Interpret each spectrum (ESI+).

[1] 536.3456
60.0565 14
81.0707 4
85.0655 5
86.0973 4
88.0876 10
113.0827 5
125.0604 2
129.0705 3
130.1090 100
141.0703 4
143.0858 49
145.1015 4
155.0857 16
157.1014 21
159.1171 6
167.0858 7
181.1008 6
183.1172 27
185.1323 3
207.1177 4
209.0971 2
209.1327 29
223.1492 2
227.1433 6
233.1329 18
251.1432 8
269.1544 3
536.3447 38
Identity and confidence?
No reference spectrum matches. No formula scored well. By mass alone: 159.1171 C12H15+, 157.1014 C12H13+, 155.0857 C12H11+, 143.0858 C11H11+, 88.0876 C3H10N3+. RT 3.6 min.

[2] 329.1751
63.0805 3
76.0387 4
83.0864 6 C6H11+
87.8910 4
93.0704 4 C7H9+
95.0500 4 C6H7O+
105.0705 6 C8H9+
121.1019 4 C9H13+
123.0451 6 C7H7O2+
124.0762 8
126.0921 10
133.0345 5
133.1021 5 C10H13+
137.0608 8 C8H9O2+
145.1020 6 C11H13+
159.1179 5 C12H15+
161.1335 4 C12H17+
186.0920 4
233.0987 4
237.1268 4
253.1953 7
254.2045 13
269.0801 5
293.1544 10 C20H21O2+ (2 H2O lost)
311.1650 5 C20H23O3+ (H2O lost)
311.2003 5
329.1755 100 C20H25O4+ (precursor)
Identity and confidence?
Composition C20H25O4+; not identified further. Estimated probability 0.96. RT 3.6 min.

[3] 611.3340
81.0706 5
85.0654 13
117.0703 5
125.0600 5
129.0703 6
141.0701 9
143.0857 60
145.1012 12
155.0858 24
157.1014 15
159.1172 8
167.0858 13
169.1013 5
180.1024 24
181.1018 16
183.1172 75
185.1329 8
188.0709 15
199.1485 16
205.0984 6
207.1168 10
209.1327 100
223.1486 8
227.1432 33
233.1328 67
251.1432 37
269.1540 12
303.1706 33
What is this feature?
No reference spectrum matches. Tentative formulas, best first: C34H47N2O8+, score 0.24. By mass alone: 169.1013 C13H13+, 159.1172 C12H15+, 157.1014 C12H13+, 155.0858 C12H11+, 145.1012 C11H13+, 143.0857 C11H11+, 141.0701 C11H9+, 129.0703 C10H9+, 117.0703 C9H9+, 85.0654 C5H9O+, 81.0706 C6H9+. RT 3.6 min.

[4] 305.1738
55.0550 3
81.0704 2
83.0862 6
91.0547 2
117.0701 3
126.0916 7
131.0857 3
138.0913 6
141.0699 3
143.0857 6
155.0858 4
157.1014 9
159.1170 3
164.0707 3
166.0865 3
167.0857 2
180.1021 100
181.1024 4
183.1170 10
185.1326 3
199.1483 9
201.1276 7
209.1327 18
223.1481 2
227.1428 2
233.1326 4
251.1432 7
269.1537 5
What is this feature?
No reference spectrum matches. No formula scored well. By mass alone: 157.1014 C12H13+, 143.0857 C11H11+, 126.0916 C7H12NO+, 83.0862 C6H11+. RT 3.6 min.

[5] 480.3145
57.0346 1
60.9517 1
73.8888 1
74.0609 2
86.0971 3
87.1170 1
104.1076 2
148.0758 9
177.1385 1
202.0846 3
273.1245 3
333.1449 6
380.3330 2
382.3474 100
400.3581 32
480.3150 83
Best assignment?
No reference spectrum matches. Tentative formulas, best first: C27H46NO4S+, score 0.77. If right, neutral C27H45NO4S, [M+H]+. If C27H46NO4S+: fragment formulas: 400.3581 C27H46NO+, 382.3474 C27H44N+, 148.0758 C9H10NO+. Neutral losses: SO3 to 400.3581. RT 3.6 min.

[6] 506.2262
70.0658 4 C4H8N+
74.9316 3
84.0814 3 C5H10N+
86.0971 9 C5H12N+
120.9842 4
146.0578 6 C7H9NNaO+
156.0787 4 C9H11NNa+
166.0865 4 C9H12NO2+
168.1016 4 C9H14NO2+
180.1028 8 C10H14NO2+
188.0681 6
193.7877 4
202.0842 30 C10H13NNaO2+
216.0635 12 C10H11NNaO3+
217.0717 13 C9H13O6+
313.1522 35 C16H22N2NaO3+
318.1164 4
325.1535 7 C17H22N2NaO3+
337.1529 17 C18H22N2NaO3+
381.1436 4 C19H22N2NaO5+
413.8192 4
506.2270 100 C26H33N3NaO6+ (precursor)
Which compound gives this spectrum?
Ion C26H33N3NaO6+, likely [M+Na]+ of C26H33N3O6; structure open. Estimated probability 0.83. RT 3.7 min.

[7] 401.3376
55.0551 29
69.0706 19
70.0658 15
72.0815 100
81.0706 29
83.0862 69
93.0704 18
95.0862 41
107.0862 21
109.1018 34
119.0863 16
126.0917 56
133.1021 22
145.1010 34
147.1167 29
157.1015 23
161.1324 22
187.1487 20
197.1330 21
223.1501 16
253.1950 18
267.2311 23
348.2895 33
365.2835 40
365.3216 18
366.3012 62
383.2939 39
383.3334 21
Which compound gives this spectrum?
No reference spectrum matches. Tentative formulas, best first: C22H45N2O4+, score 0.49. Neutral losses: H2O + NH3 to 366.3012. By mass alone: 161.1324 C12H17+, 157.1015 C12H13+, 145.1010 C11H13+, 133.1021 C10H13+, 126.0917 C7H12NO+, 119.0863 C9H11+, 109.1018 C8H13+, 107.0862 C8H11+, 95.0862 C7H11+, 93.0704 C7H9+, 83.0862 C6H11+, 81.0706 C6H9+, 72.0815 C4H10N+, 70.0658 C4H8N+, 69.0706 C5H9+. Possible markers: 70.0658 (proline immonium). RT 3.7 min.

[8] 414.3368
53.9879 1
84.0817 5 C5H10N+
86.0971 2 C5H12N+
109.1017 2 C8H13+
112.0760 20 C6H10NO+
126.0920 2 C7H12NO+
132.0124 2
161.1324 2 C12H17+
168.1022 6 C9H14NO2+
203.0716 5
247.0965 15
253.2886 2
308.0841 6
367.8854 2
414.3374 100 C27H44NO2+ (precursor)
What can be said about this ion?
Ion formula probably C27H44NO2+. Estimated probability 0.90. RT 3.7 min.
Possible structures for C27H43NO2 [M+H]+ (probability): CC(C)CCCC(C)C1CCC2C3CC(=O)C4=CC(=NO)CCC4(C)C3CCC12C: 0.29 | CC(C)CCCC(C)C1CCC2C3CC(=O)C4=CNC(=O)CCC4(C)C3CCC12C: 0.12 | CC(CN1CCCC(=O)C1)C1CCC2C3CC=C4CC(O)CCC4(C)C3CCC12C: 0.06 | CC(CC1CCN(C)C1=O)C1CCC2C3CC=C4CC(O)CCC4(C)C3CCC12C: 0.04 | something else: 0.49

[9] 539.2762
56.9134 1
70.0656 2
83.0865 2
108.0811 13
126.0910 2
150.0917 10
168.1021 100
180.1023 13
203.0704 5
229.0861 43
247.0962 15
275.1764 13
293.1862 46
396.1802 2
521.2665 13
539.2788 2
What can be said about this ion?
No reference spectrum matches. No formula scored well. Neutral losses: H2O to 521.2665. By mass alone: 150.0917 C9H12NO+, 108.0811 C7H10N+. RT 3.7 min.

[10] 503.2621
86.0970 2
115.0367 3 C3H8NaO3+
120.0814 1
162.1124 2
182.2167 1
215.1787 1
270.7202 1
291.2295 1
309.1466 10 C18H22NaO3+
311.1620 4 C18H24NaO3+
383.3499 3
392.3230 1
401.1938 27 C21H30NaO6+
429.8073 1
503.2612 100 C26H40NaO8+ (precursor)
Identity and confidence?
Ion formula probably C26H40NaO8+. Estimated probability 0.76. RT 3.8 min.

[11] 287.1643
81.0707 11 C6H9+
91.0549 5 C7H7+
93.0704 6 C7H9+
95.0864 8 C7H11+
105.0703 6 C8H9+
107.0856 5 C8H11+
133.1012 5 C10H13+
135.1174 5 C10H15+
145.1010 6 C11H13+
149.1328 7 C11H17+
155.0858 10 C12H11+
157.1014 13 C12H13+
159.1172 20 C12H15+
169.1014 12 C13H13+
183.1172 44 C14H15+
185.1327 17 C14H17+
195.1181 5 C15H15+ (C3H8O3 lost)
201.7917 6
207.1015 8 C12H15O3+ (C6H8 lost)
209.1331 27 C16H17+ (C2H6O3 lost)
225.1627 5
227.1434 11 C16H19O+ (C2H4O2 lost)
233.1343 8
251.1439 12 C18H19O+ (2 H2O lost)
269.0447 100
269.1548 10 C18H21O2+ (H2O lost)
272.0672 7
287.1650 21 C18H23O3+ (precursor)
Best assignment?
Composition C18H23O3+; not identified further. Estimated probability 0.95. RT 3.8 min.

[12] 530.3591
110.0718 64 C5H8N3+
156.0770 100 C6H10N3O2+
229.1595 3
321.2570 5
339.2677 3
409.9124 3
448.3319 4
494.3390 17 C30H44N3O3+ (2 H2O lost)
512.3502 28 C30H46N3O4+ (H2O lost)
530.3610 45 C30H48N3O5+ (precursor)
What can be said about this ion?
Likely His-CDCA, CC(CCC(=O)NC(Cc1cnc[nH]1)C(=O)O)C1CCC2C3C(O)CC4CC(O)CCC4(C)C3CCC12C or a close isomer (C30H47N3O5, [M+H]+). Class: Steroids and steroid derivatives. Estimated probability 0.83. RT 3.8 min.

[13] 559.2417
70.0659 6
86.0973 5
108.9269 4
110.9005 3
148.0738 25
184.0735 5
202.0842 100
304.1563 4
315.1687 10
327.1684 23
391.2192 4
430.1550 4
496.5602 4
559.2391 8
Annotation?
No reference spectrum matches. Tentative formulas, best first: C30H36N2NaO7+, score 0.28. By mass alone: 70.0659 C4H8N+. RT 3.8 min.

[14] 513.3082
52.9174 1
55.0550 3
70.0661 2
81.0707 2
83.0863 6 C6H11+
84.0816 3
86.0971 3
126.0918 6 C7H12NO+
134.0968 2
160.1127 4 C11H14N+
171.9126 1
178.0877 2
180.1022 13 C10H14NO2+
221.1288 3
259.1444 4 C15H19N2O2+
285.2781 2
303.1710 2
325.1921 5 C20H25N2O2+
331.1675 2
343.2023 45 C20H27N2O3+
371.1986 3
388.2235 100 C21H30N3O4+
513.3080 72 C28H41N4O5+ (precursor)
What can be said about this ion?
Ion C28H41N4O5+, likely [M+H]+ of C28H40N4O5; structure open. Estimated probability 0.71. RT 3.9 min.

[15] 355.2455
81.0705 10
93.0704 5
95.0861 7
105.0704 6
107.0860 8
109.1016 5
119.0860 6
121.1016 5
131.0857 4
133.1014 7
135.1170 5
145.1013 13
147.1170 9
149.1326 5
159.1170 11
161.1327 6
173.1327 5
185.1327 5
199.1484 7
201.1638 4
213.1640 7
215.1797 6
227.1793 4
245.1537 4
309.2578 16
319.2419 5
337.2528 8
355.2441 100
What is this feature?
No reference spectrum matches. Tentative formulas, best first: C24H35S+, score 0.39. By mass alone: 173.1327 C13H17+, 161.1327 C12H17+, 159.1170 C12H15+, 149.1326 C11H17+, 147.1170 C11H15+, 145.1013 C11H13+, 135.1170 C10H15+, 133.1014 C10H13+, 131.0857 C10H11+, 121.1016 C9H13+, 119.0860 C9H11+, 109.1016 C8H13+, 107.0860 C8H11+, 105.0704 C8H9+, 95.0861 C7H11+, 93.0704 C7H9+, 81.0705 C6H9+. RT 4.0 min.

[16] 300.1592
69.0707 22 C5H9+
81.0708 1
84.0815 12 C5H10N+
86.0972 25 C5H12N+
95.0500 1
103.0545 2
112.0762 83 C6H10NO+
113.0682 1
119.0857 1
131.0495 7 C9H7O+
138.0913 3
141.0701 22 C11H9+
147.0445 2
149.0601 9 C9H9O2+
152.1076 4
153.1152 1
164.1073 8 C10H14NO+
169.0650 67 C12H9O+
173.0602 15 C11H9O2+
187.0759 24 C12H11O2+
197.0600 23 C13H9O2+
215.0706 100 C13H11O3+ (C5H11N lost)
218.7818 1
300.1603 42 C18H22NO3+ (precursor)
Which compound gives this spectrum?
[M+H]+ of C18H21NO3; best candidate, uncertain: O=C(C=CC=CC=Cc1ccc(O)c(O)c1)N1CCCCC1. Estimated probability 0.56. RT 4.0 min.
Possible structures for C18H21NO3 [M+H]+ (probability): O=C(C=CC=CC=Cc1ccc(O)c(O)c1)N1CCCCC1: 0.56 | something else: 0.44

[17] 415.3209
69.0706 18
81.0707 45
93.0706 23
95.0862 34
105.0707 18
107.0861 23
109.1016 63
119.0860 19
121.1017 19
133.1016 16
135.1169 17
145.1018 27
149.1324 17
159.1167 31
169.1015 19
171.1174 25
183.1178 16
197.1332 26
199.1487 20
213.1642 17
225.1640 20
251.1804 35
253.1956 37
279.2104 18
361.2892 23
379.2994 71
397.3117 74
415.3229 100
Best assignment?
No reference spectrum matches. No formula scored well. Neutral losses: H2O to 397.3117, 2 H2O to 379.2994, 3 H2O to 361.2892. By mass alone: 171.1174 C13H15+, 169.1015 C13H13+, 159.1167 C12H15+, 149.1324 C11H17+, 145.1018 C11H13+, 135.1169 C10H15+, 133.1016 C10H13+, 121.1017 C9H13+, 119.0860 C9H11+, 109.1016 C8H13+, 107.0861 C8H11+, 105.0707 C8H9+, 95.0862 C7H11+, 93.0706 C7H9+, 81.0707 C6H9+, 69.0706 C5H9+. RT 4.1 min.

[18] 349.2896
81.0706 7 C6H9+
91.0552 5 C7H7+
93.0707 4 C7H9+
95.0861 12 C7H11+
105.0705 9 C8H9+
107.0860 6 C8H11+
109.1009 5 C8H13+
119.0858 6 C9H11+
121.1016 9 C9H13+
123.1171 6 C9H15+
133.1014 6 C10H13+
145.1019 5 C11H13+
147.1174 5 C11H15+
149.1326 4 C11H17+
159.1171 8 C12H15+
161.1328 5 C12H17+
171.1181 5 C13H15+
173.1332 5 C13H17+
187.1479 5 C14H19+
201.1648 7 C15H21+
225.1640 5 C17H21+
239.1811 7 C18H23+
253.1960 6 C19H25+ (C7H12 lost)
255.2105 5 C19H27+ (C7H10 lost)
293.2291 6
331.1882 5
331.2266 5
349.2889 100 C26H37+ (precursor)
Which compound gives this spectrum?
Ion formula probably C26H37+. A better scan would help confirm this. Estimated probability 0.75. RT 4.2 min.

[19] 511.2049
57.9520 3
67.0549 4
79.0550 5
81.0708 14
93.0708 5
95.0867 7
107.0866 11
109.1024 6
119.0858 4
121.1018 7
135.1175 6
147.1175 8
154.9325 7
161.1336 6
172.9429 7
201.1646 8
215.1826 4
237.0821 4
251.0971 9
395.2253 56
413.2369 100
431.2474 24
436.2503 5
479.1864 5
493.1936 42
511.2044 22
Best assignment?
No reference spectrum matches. Tentative formulas, best first: C23H35N4O5S2+, score 0.16. By mass alone: 161.1336 C12H17+, 147.1175 C11H15+, 135.1175 C10H15+, 121.1018 C9H13+. RT 4.2 min.

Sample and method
Organism or sample type: Homo sapiens
Mass spectrometer: Q Exactive
Study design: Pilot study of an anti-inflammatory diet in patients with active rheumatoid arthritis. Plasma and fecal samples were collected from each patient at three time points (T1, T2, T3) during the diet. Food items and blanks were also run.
This injection: time: visit T1; material: feces; clinical group: rheumatoid arthritis; extract: methanol-water (1:1); treatment: anti-inflammatory diet; method: C18 reverse phase, ESI positive, Q Exactive
Dataset: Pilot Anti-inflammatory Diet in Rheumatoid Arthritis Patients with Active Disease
